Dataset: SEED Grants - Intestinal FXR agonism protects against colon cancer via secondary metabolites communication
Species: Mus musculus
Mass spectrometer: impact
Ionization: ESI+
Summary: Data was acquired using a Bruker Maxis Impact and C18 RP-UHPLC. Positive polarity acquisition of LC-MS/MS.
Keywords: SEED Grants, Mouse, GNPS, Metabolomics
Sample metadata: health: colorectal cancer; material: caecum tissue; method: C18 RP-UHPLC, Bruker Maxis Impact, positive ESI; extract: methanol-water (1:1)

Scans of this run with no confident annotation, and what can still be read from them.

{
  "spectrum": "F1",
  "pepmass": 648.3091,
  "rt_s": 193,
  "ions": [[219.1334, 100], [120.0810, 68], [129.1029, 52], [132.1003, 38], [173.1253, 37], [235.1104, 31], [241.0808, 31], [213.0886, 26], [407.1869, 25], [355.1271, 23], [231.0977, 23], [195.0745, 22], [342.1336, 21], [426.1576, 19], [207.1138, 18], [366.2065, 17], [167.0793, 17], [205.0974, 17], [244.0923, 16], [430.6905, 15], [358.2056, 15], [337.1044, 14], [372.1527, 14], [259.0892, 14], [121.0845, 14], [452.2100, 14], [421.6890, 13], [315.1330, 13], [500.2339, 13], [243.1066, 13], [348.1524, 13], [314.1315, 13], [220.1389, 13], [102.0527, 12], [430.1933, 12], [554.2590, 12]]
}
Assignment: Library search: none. Formula: undetermined. Fragments with one fitting formula: 129.1029 C6H13N2O+, 120.0810 C8H10N+. Often a marker: 120.0810 (phenylalanine immonium); isomers are possible.

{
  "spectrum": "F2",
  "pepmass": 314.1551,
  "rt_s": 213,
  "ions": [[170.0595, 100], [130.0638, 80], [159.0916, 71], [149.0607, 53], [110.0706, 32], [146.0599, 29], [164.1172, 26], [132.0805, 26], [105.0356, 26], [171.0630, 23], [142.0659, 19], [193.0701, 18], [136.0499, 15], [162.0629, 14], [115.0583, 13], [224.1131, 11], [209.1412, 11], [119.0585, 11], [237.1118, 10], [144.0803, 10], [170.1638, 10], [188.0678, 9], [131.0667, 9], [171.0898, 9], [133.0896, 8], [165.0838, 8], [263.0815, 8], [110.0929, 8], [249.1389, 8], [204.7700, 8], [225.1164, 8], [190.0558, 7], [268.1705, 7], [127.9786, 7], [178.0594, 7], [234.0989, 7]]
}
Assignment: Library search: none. Formula: undetermined. Fragments with one fitting formula: 144.0803 C10H10N+, 142.0659 C10H8N+, 132.0805 C9H10N+.

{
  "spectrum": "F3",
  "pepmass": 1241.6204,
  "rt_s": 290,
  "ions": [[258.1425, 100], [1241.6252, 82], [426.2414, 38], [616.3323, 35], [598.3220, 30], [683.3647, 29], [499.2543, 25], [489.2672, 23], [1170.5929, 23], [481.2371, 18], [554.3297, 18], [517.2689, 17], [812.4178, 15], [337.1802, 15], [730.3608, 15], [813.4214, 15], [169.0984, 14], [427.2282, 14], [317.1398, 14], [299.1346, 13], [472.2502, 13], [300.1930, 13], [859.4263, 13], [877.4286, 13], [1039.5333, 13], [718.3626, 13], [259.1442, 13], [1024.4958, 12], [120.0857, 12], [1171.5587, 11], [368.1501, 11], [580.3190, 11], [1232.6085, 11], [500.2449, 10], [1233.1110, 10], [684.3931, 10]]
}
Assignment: Best ion formula, uncertain: C61H85N12O16+. Likely class: Peptidomimetics. Estimated probability 0.56.
Chance of each structure for C61H84N12O16 [M+H]+: Cc1c2oc3c(C)ccc(C(=O)NC4C(=O)NC(C(C)C)C(=O)N5CCCC5C(=O)N(C)CC(=O)N(C)C(C(C)C)C(=O)OC4C)c3nc-2c(C(=O)NC2C(=O)NC(C(C)C)C(=O)N3CCC3C(=O)N(C)CC(=O)N(C)C(C(C)C)C(=O)OC2C)c(N)c1=O (0.40); Aurantin III, Cc1c2oc3cccc(C(=O)NC4C(O)=NC(C(C)C)C(=O)N5CCCC5C(=O)N(C)CC(=O)N(C)C(C(C)C)C(=O)OC4C)c3nc-2c(C(=O)NC2C(O)=NC(C(C)C)C(=O)N3CCCC3C(=O)N(C)CC(=O)N(C)C(C(C)C)C(=O)OC2C)c(N)c1=O (0.04); other (0.56)

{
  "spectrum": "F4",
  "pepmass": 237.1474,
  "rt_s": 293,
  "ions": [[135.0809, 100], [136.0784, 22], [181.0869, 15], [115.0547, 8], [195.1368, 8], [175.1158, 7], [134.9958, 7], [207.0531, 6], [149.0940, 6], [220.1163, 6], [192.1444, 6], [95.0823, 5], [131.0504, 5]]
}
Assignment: Best ion formula, uncertain: C14H21O3+. Another ion of the same compound would help confirm this. Estimated probability 0.72.
Peaks: 115.0547 C9H7+; 135.0809 C9H11O+; 195.1368 C12H19O2+

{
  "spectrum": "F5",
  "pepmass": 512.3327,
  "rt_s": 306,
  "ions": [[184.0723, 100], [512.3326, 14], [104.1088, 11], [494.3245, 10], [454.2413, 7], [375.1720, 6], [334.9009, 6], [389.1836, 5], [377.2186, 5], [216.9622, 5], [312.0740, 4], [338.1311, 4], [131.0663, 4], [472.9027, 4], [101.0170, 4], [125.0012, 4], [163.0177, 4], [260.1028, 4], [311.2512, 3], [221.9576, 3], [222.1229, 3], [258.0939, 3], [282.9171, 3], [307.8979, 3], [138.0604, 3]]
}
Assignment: Tentatively the lipid LPC 16:0;O (C24H50NO8P, [M+H]+). This scan alone may not settle the call. Estimated probability 0.78.
Peaks: 494.3245 C24H49NO7P+; 512.3326 C24H51NO8P+ (precursor)

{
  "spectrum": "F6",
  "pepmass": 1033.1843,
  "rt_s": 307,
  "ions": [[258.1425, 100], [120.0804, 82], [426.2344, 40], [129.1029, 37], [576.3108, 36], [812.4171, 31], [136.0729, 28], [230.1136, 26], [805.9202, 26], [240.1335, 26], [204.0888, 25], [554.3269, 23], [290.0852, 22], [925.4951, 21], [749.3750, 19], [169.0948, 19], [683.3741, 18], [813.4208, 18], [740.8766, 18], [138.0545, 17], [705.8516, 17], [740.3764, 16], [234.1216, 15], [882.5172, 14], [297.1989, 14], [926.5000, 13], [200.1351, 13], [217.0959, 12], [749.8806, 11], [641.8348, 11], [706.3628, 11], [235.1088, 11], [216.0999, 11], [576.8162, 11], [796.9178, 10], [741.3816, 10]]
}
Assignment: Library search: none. Formula: undetermined. Fragments with one fitting formula: 129.1029 C6H13N2O+, 120.0804 C8H10N+. Often a marker: 120.0804 (phenylalanine immonium); isomers are possible.

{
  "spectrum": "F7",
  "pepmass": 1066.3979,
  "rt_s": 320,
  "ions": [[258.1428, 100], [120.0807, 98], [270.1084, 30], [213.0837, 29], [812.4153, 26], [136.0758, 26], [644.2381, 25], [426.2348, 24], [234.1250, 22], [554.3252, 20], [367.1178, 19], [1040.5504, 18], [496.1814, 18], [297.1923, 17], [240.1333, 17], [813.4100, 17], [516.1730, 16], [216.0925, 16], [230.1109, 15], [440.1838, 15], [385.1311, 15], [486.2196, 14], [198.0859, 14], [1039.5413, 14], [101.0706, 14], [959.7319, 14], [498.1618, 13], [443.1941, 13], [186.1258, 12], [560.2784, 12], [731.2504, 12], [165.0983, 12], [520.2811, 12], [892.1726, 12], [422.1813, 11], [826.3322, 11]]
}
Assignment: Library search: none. Formula: undetermined. Fragments with one fitting formula: 120.0807 C8H10N+, 101.0706 C4H9N2O+. Often a marker: 120.0807 (phenylalanine immonium); isomers are possible.

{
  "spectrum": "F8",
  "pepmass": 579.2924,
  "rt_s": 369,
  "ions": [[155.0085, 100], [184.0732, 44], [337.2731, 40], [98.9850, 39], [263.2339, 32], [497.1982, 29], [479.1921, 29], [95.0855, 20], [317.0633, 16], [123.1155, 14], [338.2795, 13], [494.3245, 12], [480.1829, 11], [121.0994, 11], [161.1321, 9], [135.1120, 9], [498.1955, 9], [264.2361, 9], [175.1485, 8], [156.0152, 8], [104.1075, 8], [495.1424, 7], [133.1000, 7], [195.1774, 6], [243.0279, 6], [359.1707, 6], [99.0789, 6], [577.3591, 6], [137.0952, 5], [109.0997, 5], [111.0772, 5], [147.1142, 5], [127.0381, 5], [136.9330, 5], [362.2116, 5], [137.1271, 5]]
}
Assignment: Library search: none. Formula: undetermined. Fragments with one fitting formula: 161.1321 C12H17+, 135.1120 C5H15N2O2+, 104.1075 C5H14NO+, 95.0855 C7H11+.

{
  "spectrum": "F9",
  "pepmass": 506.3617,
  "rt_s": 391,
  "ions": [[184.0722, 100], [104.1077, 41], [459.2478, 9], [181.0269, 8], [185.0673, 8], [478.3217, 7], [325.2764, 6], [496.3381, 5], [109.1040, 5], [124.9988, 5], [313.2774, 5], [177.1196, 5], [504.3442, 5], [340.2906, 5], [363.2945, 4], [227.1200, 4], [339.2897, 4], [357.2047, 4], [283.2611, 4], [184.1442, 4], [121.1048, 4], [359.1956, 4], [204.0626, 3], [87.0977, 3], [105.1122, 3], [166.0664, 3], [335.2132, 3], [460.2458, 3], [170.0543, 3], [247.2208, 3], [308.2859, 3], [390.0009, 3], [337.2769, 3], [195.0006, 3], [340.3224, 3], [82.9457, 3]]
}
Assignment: Tentatively the lipid LPC O-18:2 (C26H52NO6P, [M+H]+). Estimated probability 0.60.
Peaks: 104.1077 C5H14NO+; 124.9988 C2H6O4P+; 339.2897 C21H39O3+

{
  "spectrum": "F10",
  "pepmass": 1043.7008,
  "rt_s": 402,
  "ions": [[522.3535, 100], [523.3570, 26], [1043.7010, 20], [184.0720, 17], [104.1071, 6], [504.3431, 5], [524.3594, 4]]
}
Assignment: Composition C52H105N2O14P2+; not identified further. Much of the strong signal is not assigned to this ion.

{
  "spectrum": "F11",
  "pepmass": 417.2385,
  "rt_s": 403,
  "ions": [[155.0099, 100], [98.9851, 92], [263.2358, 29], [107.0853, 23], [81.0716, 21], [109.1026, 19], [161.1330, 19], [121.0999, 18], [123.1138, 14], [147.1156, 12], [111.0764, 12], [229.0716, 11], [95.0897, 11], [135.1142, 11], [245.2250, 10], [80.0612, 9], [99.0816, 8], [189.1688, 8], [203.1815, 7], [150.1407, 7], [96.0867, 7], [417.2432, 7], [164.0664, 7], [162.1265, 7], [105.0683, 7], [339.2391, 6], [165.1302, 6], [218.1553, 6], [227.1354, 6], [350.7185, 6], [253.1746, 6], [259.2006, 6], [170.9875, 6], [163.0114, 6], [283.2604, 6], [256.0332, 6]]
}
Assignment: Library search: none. Formula candidates: C19H39NaO6P+, score 0.09. Fragments with one fitting formula: 161.1330 C12H17+, 107.0853 C8H11+.

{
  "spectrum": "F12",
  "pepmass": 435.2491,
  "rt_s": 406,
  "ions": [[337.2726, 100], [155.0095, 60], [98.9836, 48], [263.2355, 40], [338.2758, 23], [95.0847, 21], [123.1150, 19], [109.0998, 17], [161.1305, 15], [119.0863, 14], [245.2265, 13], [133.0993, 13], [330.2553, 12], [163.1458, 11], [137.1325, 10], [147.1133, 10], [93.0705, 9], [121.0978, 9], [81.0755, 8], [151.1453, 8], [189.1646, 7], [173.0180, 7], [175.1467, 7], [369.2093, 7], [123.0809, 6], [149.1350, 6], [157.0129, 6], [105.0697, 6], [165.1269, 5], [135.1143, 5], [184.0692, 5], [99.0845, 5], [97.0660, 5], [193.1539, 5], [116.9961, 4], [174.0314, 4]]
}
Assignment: Tentatively the lipid LPA 18:2 (C21H39O7P, [M+H]+). Estimated probability 0.56.
Peaks: 93.0705 C7H9+; 95.0847 C7H11+; 98.9836 H4O4P+; 105.0697 C8H9+; 109.0998 C8H13+; 119.0863 C9H11+; 123.0809 C8H11O+; 137.1325 C10H17+; 155.0095 C3H8O5P+; 165.1269 C11H17O+; 175.1467 C13H19+; 189.1646 C14H21+; 245.2265 C18H29+; 263.2355 C18H31O+; 337.2726 C21H37O3+

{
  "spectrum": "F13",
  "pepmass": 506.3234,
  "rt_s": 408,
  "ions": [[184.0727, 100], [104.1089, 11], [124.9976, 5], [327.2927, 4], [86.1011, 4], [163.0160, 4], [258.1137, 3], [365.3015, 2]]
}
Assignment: Ion C25H49NO7P+, likely [M+H]+ of C25H48NO7P; structure open. Likely class: Glycerophospholipids. Estimated probability 0.97.

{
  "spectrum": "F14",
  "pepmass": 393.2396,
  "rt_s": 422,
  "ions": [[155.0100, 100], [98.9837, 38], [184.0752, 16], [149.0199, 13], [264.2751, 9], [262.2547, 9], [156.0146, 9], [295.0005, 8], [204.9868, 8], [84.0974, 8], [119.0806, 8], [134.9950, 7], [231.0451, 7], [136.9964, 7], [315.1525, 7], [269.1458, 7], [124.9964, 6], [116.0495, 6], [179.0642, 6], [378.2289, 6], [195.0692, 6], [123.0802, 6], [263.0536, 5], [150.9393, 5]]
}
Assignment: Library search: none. Formula: undetermined. Fragments with one fitting formula: 119.0806 C4H11N2O2+, 116.0495 C8H6N+.

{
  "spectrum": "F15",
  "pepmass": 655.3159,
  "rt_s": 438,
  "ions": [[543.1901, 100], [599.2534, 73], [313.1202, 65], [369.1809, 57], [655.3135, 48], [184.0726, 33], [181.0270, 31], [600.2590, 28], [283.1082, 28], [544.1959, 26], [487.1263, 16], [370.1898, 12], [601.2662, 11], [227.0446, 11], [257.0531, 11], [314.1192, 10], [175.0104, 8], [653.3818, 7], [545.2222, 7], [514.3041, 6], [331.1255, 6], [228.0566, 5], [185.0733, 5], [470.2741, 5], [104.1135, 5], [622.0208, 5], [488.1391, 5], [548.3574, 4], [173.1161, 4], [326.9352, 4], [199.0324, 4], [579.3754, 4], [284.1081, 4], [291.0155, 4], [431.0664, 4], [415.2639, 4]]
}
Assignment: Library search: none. Formula candidates: C40H44N2NaO5+, score 0.22. Losses from the precursor: C4H8 to 599.2534.
